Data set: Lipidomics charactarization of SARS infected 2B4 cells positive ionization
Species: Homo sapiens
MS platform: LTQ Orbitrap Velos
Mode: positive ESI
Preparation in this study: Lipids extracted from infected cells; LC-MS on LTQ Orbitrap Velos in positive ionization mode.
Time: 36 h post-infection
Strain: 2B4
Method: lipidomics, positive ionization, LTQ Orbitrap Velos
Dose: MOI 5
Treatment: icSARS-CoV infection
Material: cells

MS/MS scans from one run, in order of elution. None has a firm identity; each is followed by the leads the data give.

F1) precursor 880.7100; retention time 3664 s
184.025 = 0.47 / 287.012 = 0.03 / 579.644 = 0.07 / 607.599 = 0.05 C40H79O3+ / 621.529 = 0.08 / 739.703 = 1.00 C47H96O3P+ / 793.558 = 0.06 / 820.748 = 0.05 / 821.705 = 0.24 / 862.612 = 0.04
Result: Tentative composition C52H99NO7P+. This scan alone may not settle the call. Estimated probability 0.74.

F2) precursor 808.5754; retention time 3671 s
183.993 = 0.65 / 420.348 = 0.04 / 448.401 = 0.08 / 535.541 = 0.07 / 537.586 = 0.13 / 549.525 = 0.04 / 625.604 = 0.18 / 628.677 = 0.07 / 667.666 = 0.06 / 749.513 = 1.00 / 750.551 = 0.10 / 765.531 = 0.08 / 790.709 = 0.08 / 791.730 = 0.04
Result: Tentative composition C44H84NNaO8P+.

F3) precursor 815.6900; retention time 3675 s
184.015 = 1.00 C7H7NO3P+ / 630.568 = 0.13 / 653.776 = 0.04 / 674.676 = 0.02 / 756.609 = 0.02 / 797.724 = 0.22
Result: Tentatively the lipid SM 42:1;O2 (C47H95N2O6P, [M+H]+). Estimated probability 0.63.

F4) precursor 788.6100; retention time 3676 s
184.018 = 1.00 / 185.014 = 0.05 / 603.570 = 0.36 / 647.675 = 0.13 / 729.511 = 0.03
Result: Tentative composition C44H87NO8P+. Some main peaks are unassigned, so the spectrum may be mixed.

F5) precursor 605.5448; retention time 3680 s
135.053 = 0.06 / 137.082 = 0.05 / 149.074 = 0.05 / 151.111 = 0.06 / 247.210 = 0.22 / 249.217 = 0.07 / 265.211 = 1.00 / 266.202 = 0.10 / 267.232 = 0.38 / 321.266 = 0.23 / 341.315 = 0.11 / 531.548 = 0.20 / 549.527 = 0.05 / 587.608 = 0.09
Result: Tentative composition C39H73O4+.

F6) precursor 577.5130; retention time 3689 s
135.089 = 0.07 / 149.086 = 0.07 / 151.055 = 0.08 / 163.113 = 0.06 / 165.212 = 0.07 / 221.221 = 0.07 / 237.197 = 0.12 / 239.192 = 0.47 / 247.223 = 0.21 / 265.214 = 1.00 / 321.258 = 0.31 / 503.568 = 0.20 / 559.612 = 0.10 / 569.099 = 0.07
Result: The ion is C37H69O4+. This scan alone may not settle the call.

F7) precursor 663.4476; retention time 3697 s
294.313 = 0.03 / 312.322 = 0.02 / 368.385 = 0.05 / 383.137 = 0.12 C22H24O4P+ / 439.199 = 0.54 C26H32O4P+ / 495.261 = 1.00 C30H40O4P+ / 551.324 = 0.19 C34H48O4P+ / 607.386 = 0.03
Result: Likely Tris(2,4-di-tert-butylphenyl)phosphate, CC(C)(C)c1ccc(OP(=O)(Oc2ccc(C(C)(C)C)cc2C(C)(C)C)Oc2ccc(C(C)(C)C)cc2C(C)(C)C)c(C(C)(C)C)c1 or a close isomer (C42H63O4P, [M+H]+). Estimated probability 0.83.
Possible structures for C42H63O4P [M+H]+ (probability): Tris(2,4-di-tert-butylphenyl)phosphate, CC(C)(C)c1ccc(OP(=O)(Oc2ccc(C(C)(C)C)cc2C(C)(C)C)Oc2ccc(C(C)(C)C)cc2C(C)(C)C)c(C(C)(C)C)c1: 0.43; tris(3,5-ditert-butylphenyl) phosphate, CC(C)(C)c1cc(OP(=O)(Oc2cc(C(C)(C)C)cc(C(C)(C)C)c2)Oc2cc(C(C)(C)C)cc(C(C)(C)C)c2)cc(C(C)(C)C)c1: 0.03; none of these: 0.54

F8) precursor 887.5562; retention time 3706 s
282.966 = 0.56 / 287.197 = 0.02 / 341.351 = 0.05 / 343.232 = 0.04 / 603.257 = 0.04 / 604.790 = 0.02 / 605.566 = 0.27 / 627.541 = 1.00 C38H76O4P+ / 645.643 = 0.03 / 869.691 = 0.04
Result: Tentatively the lipid PI 38:4 (C47H83O13P, [M+H]+). This scan alone may not settle the call. Estimated probability 0.69.

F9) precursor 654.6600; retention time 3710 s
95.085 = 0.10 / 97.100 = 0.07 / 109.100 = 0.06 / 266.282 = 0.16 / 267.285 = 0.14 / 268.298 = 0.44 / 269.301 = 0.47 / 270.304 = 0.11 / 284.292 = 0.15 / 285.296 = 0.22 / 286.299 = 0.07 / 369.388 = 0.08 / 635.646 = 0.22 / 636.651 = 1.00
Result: Tentative composition C42H86NO3+. What was isolated is the M+2 isotope of that ion.

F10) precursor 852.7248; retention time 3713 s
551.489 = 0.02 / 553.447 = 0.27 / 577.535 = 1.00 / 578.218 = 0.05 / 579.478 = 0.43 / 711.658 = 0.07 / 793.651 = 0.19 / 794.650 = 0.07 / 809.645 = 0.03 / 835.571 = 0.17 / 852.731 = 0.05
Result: Tentative composition C51H98NO8+. This scan alone may not settle the call.

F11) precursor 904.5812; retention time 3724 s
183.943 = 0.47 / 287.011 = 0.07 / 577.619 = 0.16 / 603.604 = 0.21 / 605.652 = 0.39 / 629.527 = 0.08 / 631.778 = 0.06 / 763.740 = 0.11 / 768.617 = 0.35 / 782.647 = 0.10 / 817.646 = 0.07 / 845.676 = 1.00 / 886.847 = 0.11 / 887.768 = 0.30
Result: Tentative composition C47H87NO13P+. This scan alone may not settle the call. Some main peaks are unassigned, so the spectrum may be mixed.

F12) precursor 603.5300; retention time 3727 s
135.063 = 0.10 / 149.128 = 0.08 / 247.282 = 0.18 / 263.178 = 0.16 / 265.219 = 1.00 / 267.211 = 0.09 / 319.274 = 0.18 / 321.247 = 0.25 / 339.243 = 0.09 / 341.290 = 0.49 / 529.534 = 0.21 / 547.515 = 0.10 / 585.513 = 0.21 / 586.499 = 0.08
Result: The ion is C39H71O4+. This scan alone may not settle the call.

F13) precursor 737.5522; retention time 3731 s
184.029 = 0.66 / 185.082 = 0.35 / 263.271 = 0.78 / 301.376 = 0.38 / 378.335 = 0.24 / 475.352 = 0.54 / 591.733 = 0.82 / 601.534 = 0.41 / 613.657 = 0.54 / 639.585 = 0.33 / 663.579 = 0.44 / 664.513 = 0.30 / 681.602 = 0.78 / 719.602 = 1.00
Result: Tentative composition C42H78N2O6P+. This scan alone may not settle the call.

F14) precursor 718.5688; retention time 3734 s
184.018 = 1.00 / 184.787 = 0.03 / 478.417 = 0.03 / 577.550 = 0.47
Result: Tentative composition C40H81NO7P+. This scan alone may not settle the call.

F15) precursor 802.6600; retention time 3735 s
184.030 = 1.00 / 184.906 = 0.04 / 603.577 = 0.11 C37H80O3P+ / 617.520 = 0.06 C36H74O5P+ / 640.707 = 0.03 / 661.647 = 0.46 / 743.628 = 0.04 / 759.605 = 0.08 / 784.726 = 0.04 / 785.787 = 0.02
Result: Tentatively the lipid PE O-41:1 (C46H92NO7P, [M+H]+). Estimated probability 0.50.
